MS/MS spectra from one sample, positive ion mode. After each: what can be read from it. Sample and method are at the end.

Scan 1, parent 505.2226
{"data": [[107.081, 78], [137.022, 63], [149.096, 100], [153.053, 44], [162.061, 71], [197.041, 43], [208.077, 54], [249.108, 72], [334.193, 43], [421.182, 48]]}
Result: No confident formula. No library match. RT 356 s.

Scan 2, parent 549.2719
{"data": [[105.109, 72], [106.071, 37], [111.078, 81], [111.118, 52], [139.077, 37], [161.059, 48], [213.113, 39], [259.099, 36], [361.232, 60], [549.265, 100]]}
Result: No confident formula. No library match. RT 376 s.

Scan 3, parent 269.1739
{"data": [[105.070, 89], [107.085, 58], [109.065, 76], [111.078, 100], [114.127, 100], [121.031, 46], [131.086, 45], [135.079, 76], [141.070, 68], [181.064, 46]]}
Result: Likely formula C15H24O4 ([M+H]+, ion C15H25O4+). RT 340 s.
Fragment ions: m/z 105.070 C8H9+; m/z 107.085 C8H11+; m/z 109.065 C7H9O+; m/z 131.086 C10H11+; m/z 135.079 C9H11O+; m/z 141.070 C11H9+

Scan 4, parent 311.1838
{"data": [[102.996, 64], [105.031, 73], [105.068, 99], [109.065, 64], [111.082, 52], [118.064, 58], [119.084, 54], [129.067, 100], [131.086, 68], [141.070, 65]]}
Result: Small ions: 141.070 C11H9+, 131.086 C10H11+. No confident formula. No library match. RT 276 s.

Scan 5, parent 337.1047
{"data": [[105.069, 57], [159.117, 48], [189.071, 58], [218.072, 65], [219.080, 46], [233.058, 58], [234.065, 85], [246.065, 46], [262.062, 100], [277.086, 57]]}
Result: Small ions: 159.117 C12H15+, 105.069 C8H9+. No confident formula. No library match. RT 377 s.

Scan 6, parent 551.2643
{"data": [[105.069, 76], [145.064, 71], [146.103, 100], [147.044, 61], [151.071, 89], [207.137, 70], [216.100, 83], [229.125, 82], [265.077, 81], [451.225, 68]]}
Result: Small ions: 105.069 C8H9+. No confident formula. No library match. RT 353 s.

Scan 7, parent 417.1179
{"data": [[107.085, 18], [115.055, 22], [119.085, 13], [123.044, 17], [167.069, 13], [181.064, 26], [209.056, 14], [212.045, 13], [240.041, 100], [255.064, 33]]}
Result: Likely formula C21H20O9 ([M+H]+, ion C21H21O9+). RT 287 s.
Fragment ions: m/z 107.085 C8H11+; m/z 115.055 C9H7+; m/z 119.085 C9H11+; m/z 123.044 C7H7O2+; m/z 167.069 C9H11O3+; m/z 181.064 C13H9O+; m/z 255.064 C15H11O4+

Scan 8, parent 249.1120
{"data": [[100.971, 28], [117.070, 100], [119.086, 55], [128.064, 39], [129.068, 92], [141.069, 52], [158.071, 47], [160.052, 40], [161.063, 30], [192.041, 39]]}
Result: Ion formula probably C14H17O4+. RT 275 s.
Fragment ions: m/z 117.070 C9H9+; m/z 119.086 C9H11+; m/z 141.069 C11H9+
Candidates for C14H16O4 [M+H]+, with the chance of each: 0.11 COC1=CC(=O)OC(CCc2ccccc2)C1O; 0.89 other

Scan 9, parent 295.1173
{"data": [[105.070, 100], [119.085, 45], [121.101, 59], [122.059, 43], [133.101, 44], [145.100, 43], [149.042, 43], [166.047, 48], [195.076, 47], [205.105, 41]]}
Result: Ion formula probably C15H19O6+. RT 332 s.

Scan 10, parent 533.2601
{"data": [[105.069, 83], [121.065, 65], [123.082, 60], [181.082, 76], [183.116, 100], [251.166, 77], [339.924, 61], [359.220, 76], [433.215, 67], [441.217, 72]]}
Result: Small ions: 105.069 C8H9+. No confident formula. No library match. RT 370 s.

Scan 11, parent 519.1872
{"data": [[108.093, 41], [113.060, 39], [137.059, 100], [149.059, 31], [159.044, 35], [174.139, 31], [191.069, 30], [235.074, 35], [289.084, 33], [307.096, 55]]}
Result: Ion formula probably C26H31O11+. RT 322 s.
Fragment ions: m/z 113.060 C6H9O2+; m/z 137.059 C8H9O2+; m/z 149.059 C9H9O2+; m/z 159.044 C10H7O2+; m/z 191.069 C11H11O3+; m/z 235.074 C16H11O2+; m/z 307.096 C19H15O4+

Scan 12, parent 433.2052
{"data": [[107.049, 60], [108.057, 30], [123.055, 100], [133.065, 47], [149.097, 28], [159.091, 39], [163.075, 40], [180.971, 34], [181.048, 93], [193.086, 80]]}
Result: No confident formula. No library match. RT 352 s.

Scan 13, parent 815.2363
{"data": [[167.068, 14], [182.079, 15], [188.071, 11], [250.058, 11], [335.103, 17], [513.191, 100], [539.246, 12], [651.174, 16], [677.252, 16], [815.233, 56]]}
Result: Likely formula C37H44O19 ([M+Na]+, ion C37H44NaO19+). Another ion of the same compound would help confirm this. RT 318 s.
Fragment ions: m/z 167.068 C7H12NaO3+; m/z 815.233 C37H44NaO19+ (precursor)

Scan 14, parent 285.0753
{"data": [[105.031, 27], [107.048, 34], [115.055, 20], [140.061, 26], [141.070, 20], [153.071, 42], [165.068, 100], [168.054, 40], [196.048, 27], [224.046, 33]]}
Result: Ion formula probably C16H13O5+. RT 383 s.

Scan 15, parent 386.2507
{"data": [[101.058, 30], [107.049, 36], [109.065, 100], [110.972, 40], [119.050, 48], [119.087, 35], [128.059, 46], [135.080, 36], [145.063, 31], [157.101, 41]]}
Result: Small ions: 157.101 C12H13+. No confident formula. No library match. RT 364 s.

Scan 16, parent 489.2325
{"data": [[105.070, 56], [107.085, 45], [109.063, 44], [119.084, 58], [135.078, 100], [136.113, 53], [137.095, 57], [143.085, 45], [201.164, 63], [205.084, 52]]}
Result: Small ions: 143.085 C11H11+, 136.113 C9H14N+, 105.070 C8H9+. No confident formula. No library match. RT 375 s.

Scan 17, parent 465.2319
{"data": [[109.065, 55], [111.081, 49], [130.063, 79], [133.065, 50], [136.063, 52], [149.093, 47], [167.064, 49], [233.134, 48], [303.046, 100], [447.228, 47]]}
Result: Small ions: 111.081 C7H11O+. No confident formula. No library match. RT 359 s.

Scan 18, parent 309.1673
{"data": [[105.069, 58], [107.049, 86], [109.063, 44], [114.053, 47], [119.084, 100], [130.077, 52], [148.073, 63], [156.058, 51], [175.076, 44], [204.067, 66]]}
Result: Small ions: 105.069 C8H9+. No confident formula. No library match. RT 266 s.

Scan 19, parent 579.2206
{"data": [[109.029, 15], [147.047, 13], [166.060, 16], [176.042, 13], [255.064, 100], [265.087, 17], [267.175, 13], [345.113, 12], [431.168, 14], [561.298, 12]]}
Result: Small ions: 109.029 C6H5O2+. No confident formula. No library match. RT 323 s.

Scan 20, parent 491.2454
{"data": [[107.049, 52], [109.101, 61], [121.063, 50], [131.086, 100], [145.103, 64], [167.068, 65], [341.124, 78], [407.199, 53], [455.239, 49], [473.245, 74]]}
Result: Small ions: 131.086 C10H11+, 109.101 C8H13+. No confident formula. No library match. RT 334 s.

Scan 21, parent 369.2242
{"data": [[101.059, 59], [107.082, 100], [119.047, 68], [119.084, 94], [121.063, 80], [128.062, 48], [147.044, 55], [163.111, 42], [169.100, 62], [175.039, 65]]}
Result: Ion formula probably C20H33O6+. Another ion of the same compound would help confirm this. RT 379 s.
Fragment ions: m/z 101.059 C5H9O2+; m/z 119.047 C8H7O+; m/z 119.084 C9H11+; m/z 121.063 C8H9O+; m/z 147.044 C9H7O2+; m/z 163.111 C11H15O+; m/z 169.100 C13H13+; m/z 175.039 C10H7O3+

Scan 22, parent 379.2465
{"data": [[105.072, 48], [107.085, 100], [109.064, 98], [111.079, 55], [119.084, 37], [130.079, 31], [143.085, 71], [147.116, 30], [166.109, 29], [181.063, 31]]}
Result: Ion formula probably C22H35O5+. RT 368 s.
Fragment ions: m/z 107.085 C8H11+; m/z 109.064 C7H9O+; m/z 111.079 C7H11O+; m/z 119.084 C9H11+; m/z 143.085 C11H11+; m/z 147.116 C11H15+; m/z 181.063 C13H9O+

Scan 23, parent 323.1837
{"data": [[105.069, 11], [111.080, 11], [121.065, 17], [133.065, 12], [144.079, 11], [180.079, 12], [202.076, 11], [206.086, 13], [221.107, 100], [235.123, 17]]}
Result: Ion formula probably C16H28NaO5+. This spectrum alone may not be enough to confirm it. Much of the strong signal is not assigned to this ion. RT 345 s.

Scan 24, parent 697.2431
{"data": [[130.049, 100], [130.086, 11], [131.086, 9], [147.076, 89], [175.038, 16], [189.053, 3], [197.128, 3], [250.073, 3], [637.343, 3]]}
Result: Small ions: 131.086 C10H11+, 130.049 C5H8NO3+. Candidate ion formulas, none certain: C31H41N2O16+, score 0.08. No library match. RT 297 s.

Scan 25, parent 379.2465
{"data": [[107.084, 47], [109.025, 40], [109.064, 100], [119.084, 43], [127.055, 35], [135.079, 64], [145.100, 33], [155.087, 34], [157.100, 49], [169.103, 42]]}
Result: Likely formula C22H34O5 ([M+H]+, ion C22H35O5+). RT 363 s.
Fragment ions: m/z 107.084 C8H11+; m/z 109.064 C7H9O+; m/z 119.084 C9H11+; m/z 127.055 C10H7+; m/z 135.079 C9H11O+; m/z 145.100 C11H13+; m/z 157.100 C12H13+

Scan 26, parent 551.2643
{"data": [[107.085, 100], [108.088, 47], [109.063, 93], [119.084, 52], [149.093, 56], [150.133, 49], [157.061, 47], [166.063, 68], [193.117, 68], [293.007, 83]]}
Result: Small ions: 107.085 C8H11+. No confident formula. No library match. RT 377 s.

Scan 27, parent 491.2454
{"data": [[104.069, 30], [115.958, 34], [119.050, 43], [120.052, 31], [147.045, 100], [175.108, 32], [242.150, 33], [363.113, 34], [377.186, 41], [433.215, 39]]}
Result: Small ions: 104.069 C4H10NO2+. No confident formula. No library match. RT 337 s.

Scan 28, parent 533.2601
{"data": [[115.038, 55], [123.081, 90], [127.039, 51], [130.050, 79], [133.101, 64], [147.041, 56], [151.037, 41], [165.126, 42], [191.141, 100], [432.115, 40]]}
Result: Small ions: 123.081 C8H11O+. No confident formula. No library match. RT 367 s.

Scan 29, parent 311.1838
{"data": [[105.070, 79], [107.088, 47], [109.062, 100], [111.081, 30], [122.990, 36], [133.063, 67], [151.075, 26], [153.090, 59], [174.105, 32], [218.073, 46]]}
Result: Small ions: 105.070 C8H9+. No confident formula. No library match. RT 274 s.

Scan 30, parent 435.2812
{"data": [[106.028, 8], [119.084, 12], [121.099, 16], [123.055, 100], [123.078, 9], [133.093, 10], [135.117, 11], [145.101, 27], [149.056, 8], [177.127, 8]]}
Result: Small ions: 145.101 C11H13+, 135.117 C10H15+. No confident formula. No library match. RT 387 s.

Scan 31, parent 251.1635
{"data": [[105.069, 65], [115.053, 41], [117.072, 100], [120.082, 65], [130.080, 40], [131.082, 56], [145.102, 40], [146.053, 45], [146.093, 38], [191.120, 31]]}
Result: Small ions: 145.102 C11H13+, 105.069 C8H9+. No confident formula. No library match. RT 274 s.

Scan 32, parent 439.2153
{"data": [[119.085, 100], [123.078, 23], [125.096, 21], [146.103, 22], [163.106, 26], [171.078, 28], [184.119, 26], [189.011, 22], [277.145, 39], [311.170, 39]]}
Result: Small ions: 163.106 C6H15N2O3+. Candidate ion formulas, none certain: C24H31N4O2S+, score 0.09. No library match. RT 341 s.

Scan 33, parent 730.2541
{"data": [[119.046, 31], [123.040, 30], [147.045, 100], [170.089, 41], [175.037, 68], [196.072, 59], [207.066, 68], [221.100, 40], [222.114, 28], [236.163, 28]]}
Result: Ion formula probably C32H44NO18+. RT 291 s.
Fragment ions: m/z 175.037 C10H7O3+; m/z 207.066 C11H11O4+; m/z 221.100 C9H17O6+; m/z 236.163 C14H22NO2+

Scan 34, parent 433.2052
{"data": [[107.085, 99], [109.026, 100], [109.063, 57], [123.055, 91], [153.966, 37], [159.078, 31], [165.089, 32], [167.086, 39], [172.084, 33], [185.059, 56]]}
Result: No confident formula. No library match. RT 349 s.

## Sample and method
Source: Oldenlandia diffusa
MS platform: 6545 Q-TOF LC/MS
Preparation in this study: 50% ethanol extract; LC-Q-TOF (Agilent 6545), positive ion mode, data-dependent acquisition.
Sample metadata: material: herbal medicine (traditional Chinese medicine) extract; extract: 50% ethanol
Project: TCM BHSSC 50% EtOH extract Positive ion data
